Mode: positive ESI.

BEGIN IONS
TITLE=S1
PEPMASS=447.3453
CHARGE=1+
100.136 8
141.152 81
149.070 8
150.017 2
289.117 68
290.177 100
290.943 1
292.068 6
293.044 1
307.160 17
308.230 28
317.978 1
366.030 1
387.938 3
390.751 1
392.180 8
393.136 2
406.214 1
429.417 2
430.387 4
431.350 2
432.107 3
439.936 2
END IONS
Best ion formula, uncertain: C28H47O4+. A better scan would help confirm this. Some main peaks are unassigned, so the spectrum may be mixed. RT = 1544 s

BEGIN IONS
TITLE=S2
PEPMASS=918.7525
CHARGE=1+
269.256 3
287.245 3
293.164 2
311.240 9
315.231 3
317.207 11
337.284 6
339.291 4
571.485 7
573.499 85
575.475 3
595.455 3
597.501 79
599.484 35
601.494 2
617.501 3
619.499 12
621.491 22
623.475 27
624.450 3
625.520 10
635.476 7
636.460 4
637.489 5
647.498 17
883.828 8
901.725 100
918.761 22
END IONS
Ion C59H100NO6+, likely [M+NH4]+ of C59H96O6; structure open. Class: Glycerolipids. RT = 1582 s.
Annotated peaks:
  918.761 precursor
  901.725 C59H97O6+ loss of NH3
  647.498 C43H67O4+
  599.484 C42H63O2+
  597.501 C43H65O+
  573.499 C41H65O+
  571.485 C41H63O+

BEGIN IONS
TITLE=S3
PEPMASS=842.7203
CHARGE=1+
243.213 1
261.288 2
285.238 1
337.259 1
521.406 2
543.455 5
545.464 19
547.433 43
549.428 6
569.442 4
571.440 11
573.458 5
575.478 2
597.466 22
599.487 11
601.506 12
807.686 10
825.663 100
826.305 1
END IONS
Ion formula C53H96NO6+; adduct and structure open. Some main peaks are unassigned, so the spectrum may be mixed. RT = 1581 s

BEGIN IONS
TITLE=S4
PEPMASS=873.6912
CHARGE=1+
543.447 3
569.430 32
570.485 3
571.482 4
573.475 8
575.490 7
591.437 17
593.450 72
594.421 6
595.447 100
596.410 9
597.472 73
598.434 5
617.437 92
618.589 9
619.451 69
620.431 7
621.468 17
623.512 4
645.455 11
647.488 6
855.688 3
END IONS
Best ion formula, uncertain: C55H94NaO6+. A better scan would help confirm this. RT = 1589 s

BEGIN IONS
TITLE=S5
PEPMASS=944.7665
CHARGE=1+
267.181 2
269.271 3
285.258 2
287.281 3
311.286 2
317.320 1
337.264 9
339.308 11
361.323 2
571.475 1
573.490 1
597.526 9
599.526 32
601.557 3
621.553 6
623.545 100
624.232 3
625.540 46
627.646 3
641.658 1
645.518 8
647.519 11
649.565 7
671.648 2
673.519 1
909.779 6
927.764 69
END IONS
Best ion formula, uncertain: C61H102NO6+. RT = 1593 s.
Annotated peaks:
  927.764 C61H101NO5+•
  625.540 C38H73O6+
  599.526 C39H69NO3+•

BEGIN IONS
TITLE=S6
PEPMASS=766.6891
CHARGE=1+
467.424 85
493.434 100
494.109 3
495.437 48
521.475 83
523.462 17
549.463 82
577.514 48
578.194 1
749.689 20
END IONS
Best ion formula, uncertain: C47H92NO6+. RT = 1591 s

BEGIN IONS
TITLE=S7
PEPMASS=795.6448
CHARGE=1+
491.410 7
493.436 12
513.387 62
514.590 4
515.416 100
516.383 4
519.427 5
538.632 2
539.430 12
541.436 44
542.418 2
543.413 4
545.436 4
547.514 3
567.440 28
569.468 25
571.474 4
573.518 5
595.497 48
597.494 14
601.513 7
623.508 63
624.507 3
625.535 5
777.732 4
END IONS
Ion formula C49H88NaO6+; adduct and structure open. This ion alone may not settle the call. RT = 1564 s

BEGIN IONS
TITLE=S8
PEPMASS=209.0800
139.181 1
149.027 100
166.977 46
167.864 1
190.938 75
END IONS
Best ion formula, uncertain: C11H13O4+. Some main peaks are unassigned, so the spectrum may be mixed. RT = 1574 s

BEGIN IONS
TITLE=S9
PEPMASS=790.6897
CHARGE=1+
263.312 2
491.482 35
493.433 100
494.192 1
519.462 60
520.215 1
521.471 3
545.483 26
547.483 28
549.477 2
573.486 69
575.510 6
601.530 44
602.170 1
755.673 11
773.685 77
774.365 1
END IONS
Best ion formula, uncertain: C49H92NO6+. RT = 1560 s.
Annotated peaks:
  773.685 C49H91NO5+•
  755.673 C49H89NO4+•
  573.486 C37H65O4+
  519.462 C30H63O6+
  491.482 C33H63O2+

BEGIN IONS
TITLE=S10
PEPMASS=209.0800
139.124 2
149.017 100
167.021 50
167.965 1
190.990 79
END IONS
Best ion formula, uncertain: C11H13O4+. Some main peaks are unassigned, so the spectrum may be mixed. RT = 1560 s

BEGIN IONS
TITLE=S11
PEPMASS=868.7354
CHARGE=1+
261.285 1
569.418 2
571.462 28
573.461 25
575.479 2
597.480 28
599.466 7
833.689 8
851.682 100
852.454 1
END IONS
Best ion formula, uncertain: C55H98NO6+. Some main peaks are unassigned, so the spectrum may be mixed. RT = 1577 s

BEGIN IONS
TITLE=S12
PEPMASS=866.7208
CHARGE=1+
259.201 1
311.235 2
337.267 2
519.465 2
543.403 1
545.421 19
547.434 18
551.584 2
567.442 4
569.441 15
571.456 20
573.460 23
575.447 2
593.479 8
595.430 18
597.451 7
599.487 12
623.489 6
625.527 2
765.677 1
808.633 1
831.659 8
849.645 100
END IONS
Ion formula C55H96NO6+; adduct and structure open. A better scan would help confirm this. Some main peaks are unassigned, so the spectrum may be mixed. RT = 1561 s

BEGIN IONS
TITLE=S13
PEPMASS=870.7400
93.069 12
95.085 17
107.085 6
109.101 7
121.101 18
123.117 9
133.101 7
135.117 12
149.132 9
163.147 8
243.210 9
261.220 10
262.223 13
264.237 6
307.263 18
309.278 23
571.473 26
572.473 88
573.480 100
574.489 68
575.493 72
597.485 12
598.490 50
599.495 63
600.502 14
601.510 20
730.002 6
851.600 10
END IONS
Best ion formula, uncertain: C55H98NO6+. The selected precursor is its M+2 isotope peak. RT = 1580 s

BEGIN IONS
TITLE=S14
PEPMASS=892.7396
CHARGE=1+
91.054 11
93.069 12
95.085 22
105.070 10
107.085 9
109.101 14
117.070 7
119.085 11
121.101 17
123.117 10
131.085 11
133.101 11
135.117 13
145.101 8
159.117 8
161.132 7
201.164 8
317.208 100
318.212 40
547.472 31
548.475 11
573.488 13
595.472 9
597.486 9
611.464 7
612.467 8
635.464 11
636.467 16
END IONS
Ion formula C57H98NO6+; adduct and structure open. Class: Glycerolipids. RT = 1577 s.
Annotated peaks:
  635.464 C41H63O5+
  611.464 C39H63O5+
  597.486 C39H65O4+
  595.472 C39H63O4+
  573.488 C37H65O4+
  547.472 C35H63O4+
  201.164 C15H21+
  161.132 C12H17+
  159.117 C12H15+
  145.101 C11H13+
  135.117 C10H15+
  133.101 C10H13+
  131.085 C10H11+
  123.117 C9H15+
  121.101 C9H13+
  119.085 C9H11+
  117.070 C9H9+
  109.101 C8H13+
  107.085 C8H11+
  105.070 C8H9+
  95.085 C7H11+
  93.069 C7H9+
  91.054 C7H7+

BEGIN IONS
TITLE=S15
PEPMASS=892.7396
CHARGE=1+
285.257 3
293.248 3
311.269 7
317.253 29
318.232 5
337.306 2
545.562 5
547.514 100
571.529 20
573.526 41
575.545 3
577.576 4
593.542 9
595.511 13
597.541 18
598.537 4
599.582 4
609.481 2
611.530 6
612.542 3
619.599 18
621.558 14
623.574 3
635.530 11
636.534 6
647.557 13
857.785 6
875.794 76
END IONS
Best ion formula, uncertain: C57H98NO6+. A better scan would help confirm this. RT = 1578 s

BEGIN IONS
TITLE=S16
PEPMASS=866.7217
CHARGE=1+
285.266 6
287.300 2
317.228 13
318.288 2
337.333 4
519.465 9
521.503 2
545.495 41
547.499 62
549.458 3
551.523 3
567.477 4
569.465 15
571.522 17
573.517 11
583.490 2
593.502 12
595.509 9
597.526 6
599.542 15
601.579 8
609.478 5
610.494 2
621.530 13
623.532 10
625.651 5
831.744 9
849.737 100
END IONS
Best ion formula, uncertain: C55H96NO6+. RT = 1569 s

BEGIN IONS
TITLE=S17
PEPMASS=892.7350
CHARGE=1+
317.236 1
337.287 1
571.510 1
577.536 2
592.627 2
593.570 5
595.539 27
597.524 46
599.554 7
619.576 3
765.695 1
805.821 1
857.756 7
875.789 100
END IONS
Best ion formula, uncertain: C57H98NO6+. Some main peaks are unassigned, so the spectrum may be mixed. RT = 1557 s

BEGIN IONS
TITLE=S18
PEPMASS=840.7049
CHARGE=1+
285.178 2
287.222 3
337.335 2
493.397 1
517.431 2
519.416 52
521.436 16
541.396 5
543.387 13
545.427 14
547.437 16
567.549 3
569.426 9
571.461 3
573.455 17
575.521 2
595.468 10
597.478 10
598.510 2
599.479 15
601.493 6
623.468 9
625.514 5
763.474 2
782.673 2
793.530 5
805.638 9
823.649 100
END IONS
Best ion formula, uncertain: C53H94NO6+. Some main peaks are unassigned, so the spectrum may be mixed. RT = 1558 s

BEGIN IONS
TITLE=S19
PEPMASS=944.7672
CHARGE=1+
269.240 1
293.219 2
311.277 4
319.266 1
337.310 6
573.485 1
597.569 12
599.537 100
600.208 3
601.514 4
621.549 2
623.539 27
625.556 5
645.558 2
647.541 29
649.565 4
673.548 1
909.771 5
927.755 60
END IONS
Best ion formula, uncertain: C61H102NO6+. RT = 1585 s.
Annotated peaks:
  647.541 C44H71O3+
  625.556 C42H73O3+
  623.539 C42H71O3+
  599.537 C40H71O3+
  337.310 C22H41O2+

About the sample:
MS platform: LTQ Velos ETD
Study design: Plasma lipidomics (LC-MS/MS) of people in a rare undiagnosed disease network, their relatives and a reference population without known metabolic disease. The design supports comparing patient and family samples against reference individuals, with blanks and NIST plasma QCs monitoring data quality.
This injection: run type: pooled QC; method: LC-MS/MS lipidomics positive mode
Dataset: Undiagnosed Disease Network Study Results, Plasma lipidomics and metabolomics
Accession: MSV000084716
